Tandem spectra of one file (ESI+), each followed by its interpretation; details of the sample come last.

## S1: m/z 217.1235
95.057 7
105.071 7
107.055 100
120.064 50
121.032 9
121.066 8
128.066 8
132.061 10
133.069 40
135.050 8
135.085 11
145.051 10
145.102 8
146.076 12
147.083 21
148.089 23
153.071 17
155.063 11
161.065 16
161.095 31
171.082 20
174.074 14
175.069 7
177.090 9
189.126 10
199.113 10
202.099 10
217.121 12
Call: Best ion formula, uncertain: C14H17O2+. This scan alone may not settle the call. Much of the strong signal is not assigned to this ion. RT = 5.3 min

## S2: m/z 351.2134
95.096 2
100.966 2
137.039 2
148.088 4
149.102 2
163.073 2 C8H12NaO2+ loss of C10H20O3
175.036 2
177.128 2 C12H17O+ loss of C6H15NaO4
199.149 3 C15H19+ loss of C3H13NaO5
201.125 4 C12H18NaO+ loss of C6H14O4
204.112 3
207.104 10
209.050 3
211.094 31 C9H16NaO4+ loss of C9H16O
212.096 3
239.086 5
245.070 5
246.071 4
247.197 2
249.070 3
255.085 2
261.101 2
263.081 8
265.083 2
267.066 3
276.238 2
345.246 2
351.215 100 C18H32NaO5+ precursor
Call: Likely formula C18H32O5 ([M+Na]+, ion C18H32NaO5+). This scan alone may not settle the call. Estimated probability 0.90. RT = 5.2 min

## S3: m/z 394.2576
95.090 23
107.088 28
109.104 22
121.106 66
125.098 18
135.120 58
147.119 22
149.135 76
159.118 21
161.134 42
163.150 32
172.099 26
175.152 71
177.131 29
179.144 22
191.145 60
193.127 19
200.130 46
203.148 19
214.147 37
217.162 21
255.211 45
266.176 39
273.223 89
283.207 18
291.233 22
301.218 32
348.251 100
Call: Low-mass fragments fit 161.134 C12H17+, 159.118 C12H15+, 125.098 C8H13O+. RT = 4.9 min

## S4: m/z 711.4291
193.086 2
195.101 2
205.121 5 C11H18NaO2+
207.100 100 C10H16NaO3+
208.104 9
220.108 2
221.115 23 C11H18NaO3+
222.119 2
261.111 2
279.120 9
333.202 28
334.205 5
349.197 3
367.208 84 C27H27O+
368.211 16
369.215 2
Call: Best ion formula, uncertain: C36H64NaO12+. Estimated probability 0.63. RT = 5.3 min

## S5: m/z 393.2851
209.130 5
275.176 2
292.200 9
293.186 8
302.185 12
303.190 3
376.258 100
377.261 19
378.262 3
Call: Ion formula C21H37N4O3+; adduct and structure open. This ion alone may not settle the call. RT = 5.2 min

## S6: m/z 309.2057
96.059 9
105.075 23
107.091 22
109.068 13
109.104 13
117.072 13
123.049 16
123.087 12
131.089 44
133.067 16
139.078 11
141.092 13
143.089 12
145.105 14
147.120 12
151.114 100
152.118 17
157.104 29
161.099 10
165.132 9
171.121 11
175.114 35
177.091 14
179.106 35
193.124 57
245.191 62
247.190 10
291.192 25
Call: Best ion formula, uncertain: C18H29O4+. Much of the strong signal is not assigned to this ion. RT = 5.5 min

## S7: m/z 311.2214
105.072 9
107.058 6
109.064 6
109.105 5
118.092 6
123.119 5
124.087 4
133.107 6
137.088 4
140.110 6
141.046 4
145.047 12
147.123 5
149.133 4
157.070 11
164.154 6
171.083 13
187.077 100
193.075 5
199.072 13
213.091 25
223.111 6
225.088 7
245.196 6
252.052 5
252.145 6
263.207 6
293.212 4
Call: Best ion formula, uncertain: C18H31O4+. Much of the strong signal is not assigned to this ion. RT = 4.6 min

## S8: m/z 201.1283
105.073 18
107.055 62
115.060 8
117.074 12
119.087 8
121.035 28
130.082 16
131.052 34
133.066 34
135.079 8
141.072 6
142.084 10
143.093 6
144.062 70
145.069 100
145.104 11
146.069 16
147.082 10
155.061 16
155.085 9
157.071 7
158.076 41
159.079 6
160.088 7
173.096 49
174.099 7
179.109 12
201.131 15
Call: Best ion formula, uncertain: C14H17O+. This spectrum alone may not be enough to confirm it. Much of the strong signal is not assigned to this ion. RT = 5.3 min

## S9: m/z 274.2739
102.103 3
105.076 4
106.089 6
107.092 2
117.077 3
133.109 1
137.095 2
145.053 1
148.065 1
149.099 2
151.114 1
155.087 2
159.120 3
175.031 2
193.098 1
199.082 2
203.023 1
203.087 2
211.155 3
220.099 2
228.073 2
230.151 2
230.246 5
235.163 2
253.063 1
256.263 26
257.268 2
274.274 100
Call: Best ion formula, uncertain: C16H36NO2+. This scan alone may not settle the call. RT = 4.9 min

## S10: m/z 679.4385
211.097 5 C11H15O4+
219.100 3
233.074 2
245.070 5
263.068 2
273.103 3
333.199 14
334.202 3
335.216 5
336.221 2
349.164 3
349.204 4 C20H29O5+
351.214 100
352.218 18
367.179 2
367.198 3
368.182 3
369.194 6 C19H29O7+
679.438 2 C36H64NaO10+ precursor
Call: Best ion formula, uncertain: C36H64NaO10+. This scan alone may not settle the call. Estimated probability 0.68. RT = 5.2 min

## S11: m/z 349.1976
97.070 3
121.032 13
123.042 3
133.102 5 C10H13+
139.029 3
149.062 29
150.065 5
152.082 3
161.065 4
167.073 9
189.096 8
190.099 3
191.100 3
207.101 7 C10H16NaO3+ loss of C8H14O2
208.107 3
217.094 3
222.121 5
223.027 3
233.113 9
259.047 15
259.082 4
259.132 6 C14H20NaO3+ loss of C4H10O2
261.110 100 C13H18NaO4+ loss of C5H12O
262.114 9
263.124 33
273.137 3
297.100 3
315.105 3
Call: Best ion formula, uncertain: C18H30NaO5+. This ion alone may not settle the call. Estimated probability 0.78. RT = 5.4 min

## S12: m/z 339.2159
102.097 5
109.103 8
111.048 5
123.042 8
125.103 5
133.068 4
137.061 8 C8H9O2+
137.098 11
141.072 4
146.081 5
149.135 6
157.102 4 C12H13+ loss of C7H18O5
163.153 5
177.093 6 C11H13O2+ loss of C8H18O3
186.971 5
187.111 4
222.156 4
225.113 100 C12H17O4+ loss of C7H14O
226.111 17
251.126 4
257.221 5
273.042 7
273.222 5
281.046 5
287.162 5
289.179 11
300.168 4
307.195 29
Call: Best ion formula, uncertain: C19H31O5+. Estimated probability 0.84. RT = 5.0 min

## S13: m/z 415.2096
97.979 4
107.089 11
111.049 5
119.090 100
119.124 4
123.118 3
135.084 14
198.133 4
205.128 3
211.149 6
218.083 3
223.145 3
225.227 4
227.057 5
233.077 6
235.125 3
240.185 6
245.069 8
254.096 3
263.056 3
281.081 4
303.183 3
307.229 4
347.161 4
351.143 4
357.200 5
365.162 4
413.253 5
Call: Likely formula C24H30O6 ([M+H]+, ion C24H31O6+). RT = 5.4 min

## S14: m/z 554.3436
104.112 19
125.003 4
184.075 100 C5H15NO4P+
185.080 5
222.089 8 C8H17NO4P+
223.099 2
226.086 2
238.083 3
239.094 2
256.094 18 C12H16O6+•
282.109 3
299.115 4
312.121 9 C11H23NO7P+
340.150 4
520.349 4
554.337 3
Call: Likely formula C26H52NO9P ([M+H]+, ion C26H53NO9P+). Class: Glycerophospholipids. Estimated probability 0.96. RT = 5.2 min.
Possible structures for C26H52NO9P [M+H]+ (probability): 0.24 CC(=O)OC(COCCCCCCCCCCCCCCCC(=O)O)COP(=O)([O-])OCC[N+](C)(C)C; 0.05 CCCCCCCCC1OC1CCCCCCCC(=O)OCC(COP(=O)([O-])OCC[N+](C)(C)C)OO (in silico); 0.71 not listed

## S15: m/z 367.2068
135.087 6
161.145 9
166.100 6
170.116 7
187.136 6
189.090 7 C10H14NaO2+ loss of C8H18O4
195.096 9
205.117 15
207.099 100 C10H16NaO3+ loss of C8H16O3
208.101 8
221.116 8 C11H18NaO3+ loss of C7H14O3
223.156 7 C10H23O5+ loss of C8H9NaO
224.127 13
225.967 6
235.096 6 C11H16NaO4+ loss of C7H16O2
235.154 6 C11H23O5+ loss of C7H9NaO
245.071 7
263.083 8
267.125 10
273.145 7
273.181 7
280.121 7
285.093 6
292.226 6
317.218 6
331.192 7
333.197 22
349.194 7
Call: Best ion formula, uncertain: C18H32NaO6+. This scan alone may not settle the call. Estimated probability 0.79. RT = 5.2 min

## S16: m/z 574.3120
104.113 28
146.986 19 C4H4O4P+
161.002 9
176.997 6
184.073 11
188.018 6 C4H7NNaO6+
202.987 6
203.011 11
206.055 59
207.056 12
241.140 7
242.147 7
262.018 7
263.027 17
263.130 6 C15H19O4+
278.082 14
289.045 7 C9H15NaO7P+
303.152 9
304.099 14
321.101 15 C12H20NO7P+•
334.098 20
348.112 7
387.119 100 C15H25NaO8P+ loss of C11H25NO
388.119 15
391.246 7 C21H36NaO5+ loss of C5H14NO4P
427.142 8
446.190 12
515.232 10
Call: A weak lead: LPC 18:2;O2, C26H50NO9P, [M+Na]+. Estimated probability 0.52. RT = 5.0 min

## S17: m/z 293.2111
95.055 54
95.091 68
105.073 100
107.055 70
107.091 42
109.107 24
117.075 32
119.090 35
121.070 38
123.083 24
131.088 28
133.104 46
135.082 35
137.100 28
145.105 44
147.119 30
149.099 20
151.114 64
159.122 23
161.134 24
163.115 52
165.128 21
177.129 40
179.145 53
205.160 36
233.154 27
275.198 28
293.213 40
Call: Ion formula C18H29O3+; adduct and structure open. Much of the strong signal is not assigned to this ion. RT = 5.3 min

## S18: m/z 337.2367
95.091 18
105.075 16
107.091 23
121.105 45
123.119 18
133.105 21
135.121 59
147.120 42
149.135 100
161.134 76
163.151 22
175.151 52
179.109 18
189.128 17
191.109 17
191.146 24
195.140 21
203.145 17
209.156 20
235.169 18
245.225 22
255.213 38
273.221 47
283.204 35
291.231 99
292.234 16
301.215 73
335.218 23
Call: Ion formula C20H33O4+; adduct and structure open. This scan alone may not settle the call. Much of the strong signal is not assigned to this ion. RT = 5.5 min

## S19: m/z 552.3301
104.112 13
184.075 100 C5H15NO4P+
185.077 4
222.092 3
238.086 2
256.095 4 C8H19NO6P+
299.115 3
312.121 18 C11H23NO7P+
313.124 3
326.138 5 C12H25NO7P+
368.182 5
423.236 8
Call: A weak lead: LPC 18:2;O2, C26H50NO9P, [M+H]+. Estimated probability 0.90. RT = 5.0 min

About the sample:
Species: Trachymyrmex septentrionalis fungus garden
Instrument: maXis
This injection: treatment: PBS control; material: fungus garden; time: day 4; extract: dichloromethane:methanol 2:1
Project: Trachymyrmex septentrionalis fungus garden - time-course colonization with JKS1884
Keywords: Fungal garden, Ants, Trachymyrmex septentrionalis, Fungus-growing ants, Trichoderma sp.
